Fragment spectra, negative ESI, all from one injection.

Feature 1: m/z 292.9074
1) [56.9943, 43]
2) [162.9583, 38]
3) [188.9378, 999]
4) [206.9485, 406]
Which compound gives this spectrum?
Likely inorganic or metal-containing ion. It comes off at 963 s. Collision energy 35.

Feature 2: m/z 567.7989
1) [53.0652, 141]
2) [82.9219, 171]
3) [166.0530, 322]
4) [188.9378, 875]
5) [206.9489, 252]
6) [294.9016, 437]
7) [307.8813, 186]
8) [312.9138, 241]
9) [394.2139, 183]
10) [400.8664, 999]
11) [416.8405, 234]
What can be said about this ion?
Likely inorganic or metal-containing ion. It comes off at 990 s. Collision energy 35.

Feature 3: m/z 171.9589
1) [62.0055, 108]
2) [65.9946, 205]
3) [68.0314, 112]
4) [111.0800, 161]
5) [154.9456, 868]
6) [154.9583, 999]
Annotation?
Likely inorganic or metal-containing ion. A better scan would help confirm this. It comes off at 1035 s. Collision energy 35.

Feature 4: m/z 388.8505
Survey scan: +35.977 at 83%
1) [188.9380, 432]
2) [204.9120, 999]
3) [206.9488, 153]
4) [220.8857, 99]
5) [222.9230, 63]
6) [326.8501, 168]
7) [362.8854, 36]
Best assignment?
Likely inorganic or metal-containing ion. It comes off at 1036 s. Collision energy 35.

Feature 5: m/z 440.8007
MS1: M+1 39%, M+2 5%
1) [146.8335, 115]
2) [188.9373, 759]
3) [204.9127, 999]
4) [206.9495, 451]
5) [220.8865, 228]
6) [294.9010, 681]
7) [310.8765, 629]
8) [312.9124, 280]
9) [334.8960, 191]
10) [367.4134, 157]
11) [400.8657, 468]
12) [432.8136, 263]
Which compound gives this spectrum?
Likely inorganic or metal-containing ion. It comes off at 1042 s. Collision energy 35.

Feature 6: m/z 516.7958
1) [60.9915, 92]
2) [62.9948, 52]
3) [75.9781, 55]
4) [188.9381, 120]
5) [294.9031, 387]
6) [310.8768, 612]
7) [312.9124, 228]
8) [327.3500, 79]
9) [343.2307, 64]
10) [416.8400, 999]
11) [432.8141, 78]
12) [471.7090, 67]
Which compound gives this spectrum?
Likely inorganic or metal-containing ion. It comes off at 1043 s. Collision energy 35.

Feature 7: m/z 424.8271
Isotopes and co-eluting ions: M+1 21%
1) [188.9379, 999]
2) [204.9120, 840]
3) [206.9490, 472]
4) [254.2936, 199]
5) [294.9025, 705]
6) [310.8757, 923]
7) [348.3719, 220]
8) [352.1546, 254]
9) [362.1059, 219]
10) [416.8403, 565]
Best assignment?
Likely inorganic or metal-containing ion. It comes off at 1056 s. Collision energy 35.

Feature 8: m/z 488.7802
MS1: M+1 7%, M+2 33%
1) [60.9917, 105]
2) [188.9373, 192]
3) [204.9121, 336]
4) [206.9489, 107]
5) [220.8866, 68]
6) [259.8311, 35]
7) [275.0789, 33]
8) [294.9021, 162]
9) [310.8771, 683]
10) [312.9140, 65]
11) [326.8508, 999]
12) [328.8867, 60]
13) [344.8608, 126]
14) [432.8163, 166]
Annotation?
Likely inorganic or metal-containing ion. It comes off at 1067 s. Collision energy 35.

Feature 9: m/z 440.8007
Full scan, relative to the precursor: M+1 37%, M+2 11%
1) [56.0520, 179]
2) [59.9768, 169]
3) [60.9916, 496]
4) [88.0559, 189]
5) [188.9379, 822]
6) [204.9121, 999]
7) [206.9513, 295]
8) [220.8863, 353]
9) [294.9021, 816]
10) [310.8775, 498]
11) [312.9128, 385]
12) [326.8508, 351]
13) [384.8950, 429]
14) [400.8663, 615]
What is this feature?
Likely inorganic or metal-containing ion. It comes off at 1095 s. Collision energy 35.

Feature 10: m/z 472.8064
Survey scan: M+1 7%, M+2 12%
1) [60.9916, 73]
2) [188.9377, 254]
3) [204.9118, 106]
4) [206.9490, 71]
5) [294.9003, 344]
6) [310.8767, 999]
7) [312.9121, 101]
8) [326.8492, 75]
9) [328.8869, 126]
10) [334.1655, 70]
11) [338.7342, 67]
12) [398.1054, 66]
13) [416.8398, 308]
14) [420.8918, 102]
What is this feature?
Likely inorganic or metal-containing ion. It comes off at 1192 s. Collision energy 35.

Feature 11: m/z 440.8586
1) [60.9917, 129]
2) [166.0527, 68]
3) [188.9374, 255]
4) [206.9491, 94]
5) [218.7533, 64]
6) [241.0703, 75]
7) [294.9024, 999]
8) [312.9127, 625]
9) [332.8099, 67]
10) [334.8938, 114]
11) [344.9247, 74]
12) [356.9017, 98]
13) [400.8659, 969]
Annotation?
Likely inorganic or metal-containing ion. It comes off at 1203 s. Collision energy 35.

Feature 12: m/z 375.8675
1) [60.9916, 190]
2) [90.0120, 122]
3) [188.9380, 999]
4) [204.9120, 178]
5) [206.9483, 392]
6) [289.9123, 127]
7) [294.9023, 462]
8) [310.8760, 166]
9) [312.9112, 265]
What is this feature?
Likely inorganic or metal-containing ion. It comes off at 1214 s. Collision energy 35.

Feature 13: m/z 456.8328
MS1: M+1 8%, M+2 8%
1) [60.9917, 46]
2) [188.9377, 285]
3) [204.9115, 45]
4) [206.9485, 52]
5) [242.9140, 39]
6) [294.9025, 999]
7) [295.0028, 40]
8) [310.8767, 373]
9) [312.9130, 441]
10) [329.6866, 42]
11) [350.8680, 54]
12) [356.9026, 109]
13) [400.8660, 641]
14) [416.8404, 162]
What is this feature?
Likely inorganic or metal-containing ion. It comes off at 1217 s. Collision energy 35.

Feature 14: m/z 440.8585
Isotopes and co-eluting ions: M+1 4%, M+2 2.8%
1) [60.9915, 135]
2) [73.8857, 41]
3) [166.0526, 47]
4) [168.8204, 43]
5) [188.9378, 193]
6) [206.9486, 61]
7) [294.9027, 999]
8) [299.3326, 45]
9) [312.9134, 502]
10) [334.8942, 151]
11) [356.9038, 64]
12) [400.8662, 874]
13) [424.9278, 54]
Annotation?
Likely inorganic or metal-containing ion. It comes off at 1228 s. Collision energy 35.

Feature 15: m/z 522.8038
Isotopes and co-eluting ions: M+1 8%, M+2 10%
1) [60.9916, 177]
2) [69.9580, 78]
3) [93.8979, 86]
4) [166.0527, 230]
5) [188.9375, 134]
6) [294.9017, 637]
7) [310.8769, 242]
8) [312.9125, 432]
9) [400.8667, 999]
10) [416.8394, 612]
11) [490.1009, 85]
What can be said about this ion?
Likely inorganic or metal-containing ion. It comes off at 1238 s. Collision energy 35.

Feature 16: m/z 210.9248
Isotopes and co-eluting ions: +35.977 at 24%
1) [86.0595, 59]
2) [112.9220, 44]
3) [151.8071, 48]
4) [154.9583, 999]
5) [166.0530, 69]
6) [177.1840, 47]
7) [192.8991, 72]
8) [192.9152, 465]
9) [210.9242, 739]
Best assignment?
Likely inorganic or metal-containing ion. It comes off at 1281 s. Collision energy 35.

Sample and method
Organism or sample type: Mus musculus
Mass spectrometer: Thermo Q Exactive Orbitrap
Sample metadata: genotype: wild type dam; material: maternal serum; treatment: 13C-glucose infusion of dam for 3 hours; time: embryonic day 15; health: normal pregnancy (euglycemic); chromatography: HILIC; SeQuant ZIC-HILIC (150 x 2.1mm,5um)
Dataset: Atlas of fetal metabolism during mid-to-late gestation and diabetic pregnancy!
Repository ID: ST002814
